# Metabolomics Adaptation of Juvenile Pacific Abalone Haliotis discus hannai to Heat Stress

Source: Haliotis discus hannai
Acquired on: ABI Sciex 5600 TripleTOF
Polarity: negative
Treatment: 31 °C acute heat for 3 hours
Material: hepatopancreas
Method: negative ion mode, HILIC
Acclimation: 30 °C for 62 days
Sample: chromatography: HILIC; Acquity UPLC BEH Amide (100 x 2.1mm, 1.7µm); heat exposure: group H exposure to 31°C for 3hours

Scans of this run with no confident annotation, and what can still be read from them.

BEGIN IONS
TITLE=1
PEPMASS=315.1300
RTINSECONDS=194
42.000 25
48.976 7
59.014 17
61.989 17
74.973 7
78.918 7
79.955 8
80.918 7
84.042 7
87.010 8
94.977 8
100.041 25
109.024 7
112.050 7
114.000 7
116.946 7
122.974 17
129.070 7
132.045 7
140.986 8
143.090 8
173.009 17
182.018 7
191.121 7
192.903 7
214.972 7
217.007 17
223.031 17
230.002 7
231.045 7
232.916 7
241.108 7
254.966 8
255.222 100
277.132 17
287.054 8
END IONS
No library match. No formula scored well. Low-mass fragments fit 87.010 C3H3O3-, 59.014 C2H3O2-.

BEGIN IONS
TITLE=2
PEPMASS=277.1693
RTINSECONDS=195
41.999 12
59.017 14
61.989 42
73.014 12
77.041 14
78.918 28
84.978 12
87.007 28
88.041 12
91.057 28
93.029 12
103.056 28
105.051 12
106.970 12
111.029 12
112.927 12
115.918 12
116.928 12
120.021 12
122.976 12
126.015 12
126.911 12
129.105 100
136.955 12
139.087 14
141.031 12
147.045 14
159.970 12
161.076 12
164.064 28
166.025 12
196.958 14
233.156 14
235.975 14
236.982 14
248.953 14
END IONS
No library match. No formula scored well. Low-mass fragments fit 91.057 C7H7-, 88.041 C3H6NO2-.

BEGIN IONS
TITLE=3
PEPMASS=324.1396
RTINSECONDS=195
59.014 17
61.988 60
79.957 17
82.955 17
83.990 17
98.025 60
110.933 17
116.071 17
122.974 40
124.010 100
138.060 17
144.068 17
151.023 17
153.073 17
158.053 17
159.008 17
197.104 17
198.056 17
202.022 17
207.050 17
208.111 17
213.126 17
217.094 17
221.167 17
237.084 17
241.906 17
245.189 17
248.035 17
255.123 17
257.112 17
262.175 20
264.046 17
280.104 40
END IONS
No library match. No formula scored well. Low-mass fragments fit 144.068 C6H10NO3-, 59.014 C2H3O2-.

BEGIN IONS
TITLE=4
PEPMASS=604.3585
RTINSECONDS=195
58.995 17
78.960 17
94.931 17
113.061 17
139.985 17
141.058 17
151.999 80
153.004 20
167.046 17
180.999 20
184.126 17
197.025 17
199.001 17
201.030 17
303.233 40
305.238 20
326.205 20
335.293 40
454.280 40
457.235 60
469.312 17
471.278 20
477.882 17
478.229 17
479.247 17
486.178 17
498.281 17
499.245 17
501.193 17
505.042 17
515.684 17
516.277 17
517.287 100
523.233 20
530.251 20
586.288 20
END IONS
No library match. Tentative formulas, best first: C30H55NO9P- 0.53. If right, neutral C30H56NO9P, [M-H]-.

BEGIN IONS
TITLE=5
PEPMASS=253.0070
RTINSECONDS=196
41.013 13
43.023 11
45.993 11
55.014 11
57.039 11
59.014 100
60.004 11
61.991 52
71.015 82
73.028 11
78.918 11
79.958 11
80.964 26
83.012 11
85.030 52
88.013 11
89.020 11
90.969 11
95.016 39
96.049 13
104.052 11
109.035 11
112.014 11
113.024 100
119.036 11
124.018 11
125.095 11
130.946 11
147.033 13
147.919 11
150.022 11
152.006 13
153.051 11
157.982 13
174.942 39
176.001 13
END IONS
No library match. No formula scored well. Low-mass fragments fit 71.015 C3H3O2-, 59.014 C2H3O2-.

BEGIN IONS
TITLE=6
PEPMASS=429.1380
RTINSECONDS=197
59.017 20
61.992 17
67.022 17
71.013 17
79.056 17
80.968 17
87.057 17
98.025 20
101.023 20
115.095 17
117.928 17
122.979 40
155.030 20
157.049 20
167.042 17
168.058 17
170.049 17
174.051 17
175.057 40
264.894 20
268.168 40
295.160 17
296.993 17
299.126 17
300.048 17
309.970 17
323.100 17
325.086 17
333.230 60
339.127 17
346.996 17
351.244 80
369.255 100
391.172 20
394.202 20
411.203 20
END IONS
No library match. No formula scored well. Low-mass fragments fit 87.057 C3H7N2O-, 79.056 C6H7-.

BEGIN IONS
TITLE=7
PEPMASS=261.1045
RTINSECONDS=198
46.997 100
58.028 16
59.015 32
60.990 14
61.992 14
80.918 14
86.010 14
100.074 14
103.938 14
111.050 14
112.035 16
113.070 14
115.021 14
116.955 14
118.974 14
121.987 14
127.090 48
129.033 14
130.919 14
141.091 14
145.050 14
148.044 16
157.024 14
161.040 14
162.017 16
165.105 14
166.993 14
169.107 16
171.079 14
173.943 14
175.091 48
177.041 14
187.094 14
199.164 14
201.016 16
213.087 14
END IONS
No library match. Tentative formulas, best first: C14H17N2OS- 0.27. Losses from the precursor: C8H13NO5 to 58.028. Low-mass fragments fit 59.015 C2H3O2-.

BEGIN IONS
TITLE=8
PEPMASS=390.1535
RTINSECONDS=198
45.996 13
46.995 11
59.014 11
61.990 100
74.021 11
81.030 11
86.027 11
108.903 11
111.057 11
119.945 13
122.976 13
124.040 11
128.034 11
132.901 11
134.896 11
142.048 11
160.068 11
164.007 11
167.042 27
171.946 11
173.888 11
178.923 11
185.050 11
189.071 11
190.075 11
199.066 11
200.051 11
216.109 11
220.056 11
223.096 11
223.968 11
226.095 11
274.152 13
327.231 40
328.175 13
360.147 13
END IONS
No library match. No formula scored well. Losses from the precursor: CH2O to 360.147. Low-mass fragments fit 86.027 C3H4NO2-, 59.014 C2H3O2-.

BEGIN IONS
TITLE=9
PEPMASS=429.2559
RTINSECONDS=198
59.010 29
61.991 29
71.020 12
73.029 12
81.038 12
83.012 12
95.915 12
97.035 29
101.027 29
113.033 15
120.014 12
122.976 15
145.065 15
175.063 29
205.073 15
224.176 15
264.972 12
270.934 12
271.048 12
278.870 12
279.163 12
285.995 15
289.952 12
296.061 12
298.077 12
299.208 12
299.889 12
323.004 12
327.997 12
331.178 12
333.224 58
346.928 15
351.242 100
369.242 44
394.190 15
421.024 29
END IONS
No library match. No formula scored well. Losses from the precursor: C2H4O2 to 369.242. Low-mass fragments fit 73.029 C3H5O2-.

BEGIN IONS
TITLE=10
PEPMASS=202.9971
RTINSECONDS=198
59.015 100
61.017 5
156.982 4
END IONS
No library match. Tentative formulas, best first: C5H4ClN4O3- 0.45. Low-mass fragments fit 59.015 C2H3O2-.

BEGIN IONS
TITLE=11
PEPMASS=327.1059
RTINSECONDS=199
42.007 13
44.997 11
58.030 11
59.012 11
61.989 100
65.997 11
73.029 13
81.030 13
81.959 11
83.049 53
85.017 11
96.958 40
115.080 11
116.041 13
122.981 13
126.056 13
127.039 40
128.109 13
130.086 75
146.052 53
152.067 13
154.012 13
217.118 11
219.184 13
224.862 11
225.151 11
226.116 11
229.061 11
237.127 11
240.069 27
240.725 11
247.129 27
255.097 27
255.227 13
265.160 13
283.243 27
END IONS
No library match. No formula scored well. Low-mass fragments fit 73.029 C3H5O2-, 58.030 C2H4NO-. The spectrum may be mixed.

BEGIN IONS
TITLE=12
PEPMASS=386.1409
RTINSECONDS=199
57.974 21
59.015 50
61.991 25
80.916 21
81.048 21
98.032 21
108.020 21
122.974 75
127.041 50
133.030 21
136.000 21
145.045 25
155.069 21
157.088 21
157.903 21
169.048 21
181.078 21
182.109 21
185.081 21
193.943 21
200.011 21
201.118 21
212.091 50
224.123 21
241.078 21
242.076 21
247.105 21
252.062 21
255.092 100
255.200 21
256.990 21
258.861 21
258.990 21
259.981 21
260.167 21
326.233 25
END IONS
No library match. No formula scored well. Low-mass fragments fit 81.048 C4H5N2-, 59.015 C2H3O2-.

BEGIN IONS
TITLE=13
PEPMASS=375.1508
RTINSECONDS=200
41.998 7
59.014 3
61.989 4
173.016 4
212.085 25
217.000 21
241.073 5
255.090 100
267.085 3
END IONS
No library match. Tentative formulas, best first: C14H23N4O8- 0.24.

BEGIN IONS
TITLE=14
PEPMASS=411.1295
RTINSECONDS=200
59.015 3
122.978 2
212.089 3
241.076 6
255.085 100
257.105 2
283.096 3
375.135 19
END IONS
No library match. Tentative formulas, best first: C20H19N4O6- 0.09.

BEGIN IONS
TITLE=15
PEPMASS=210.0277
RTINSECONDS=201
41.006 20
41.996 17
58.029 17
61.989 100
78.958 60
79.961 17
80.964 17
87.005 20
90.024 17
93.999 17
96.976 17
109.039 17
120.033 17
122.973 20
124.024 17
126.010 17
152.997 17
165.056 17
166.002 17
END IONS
Ion formula probably C4H9N3O5P-. The call may need more than this one scan.

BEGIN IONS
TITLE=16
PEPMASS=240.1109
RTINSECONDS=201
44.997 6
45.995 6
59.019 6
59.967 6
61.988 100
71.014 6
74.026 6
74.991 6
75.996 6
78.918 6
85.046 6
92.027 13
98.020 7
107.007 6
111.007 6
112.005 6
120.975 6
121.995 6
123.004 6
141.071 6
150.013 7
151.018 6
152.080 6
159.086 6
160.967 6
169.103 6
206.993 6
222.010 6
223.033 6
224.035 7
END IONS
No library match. No formula scored well. Low-mass fragments fit 74.026 C2H4NO2-.
